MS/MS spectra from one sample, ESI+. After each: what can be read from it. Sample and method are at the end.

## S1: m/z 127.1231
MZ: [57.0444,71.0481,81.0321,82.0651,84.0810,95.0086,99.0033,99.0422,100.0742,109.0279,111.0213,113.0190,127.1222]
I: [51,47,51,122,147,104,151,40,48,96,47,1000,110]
Low-mass fragments fit 84.0810 C5H10N+, 82.0651 C5H8N+, 57.0444 C2H5N2+. The spectrum may be mixed. Elutes at 235 s. Collision energy 32.

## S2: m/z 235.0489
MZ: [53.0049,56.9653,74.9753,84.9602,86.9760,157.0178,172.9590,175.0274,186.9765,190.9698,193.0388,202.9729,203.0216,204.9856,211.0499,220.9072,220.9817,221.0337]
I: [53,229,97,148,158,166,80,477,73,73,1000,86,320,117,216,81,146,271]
Reads as metal adduct ion. Confidence 0.56. Elutes at 236 s. Collision energy 32.

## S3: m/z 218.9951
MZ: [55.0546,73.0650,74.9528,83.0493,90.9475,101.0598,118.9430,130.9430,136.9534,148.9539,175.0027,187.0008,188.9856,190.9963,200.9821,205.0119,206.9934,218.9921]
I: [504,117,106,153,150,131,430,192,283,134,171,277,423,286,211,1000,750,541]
Mass differences fit CH2O to 188.9856. Low-mass fragments fit 83.0493 C5H7O+. Elutes at 236 s. Collision energy 32.

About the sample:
Source: Homo sapiens
Mass spectrometer: Thermo Q Exactive HF-X Orbitrap
Material: NIST SRM 1950 blood plasma
Run type: standard
Run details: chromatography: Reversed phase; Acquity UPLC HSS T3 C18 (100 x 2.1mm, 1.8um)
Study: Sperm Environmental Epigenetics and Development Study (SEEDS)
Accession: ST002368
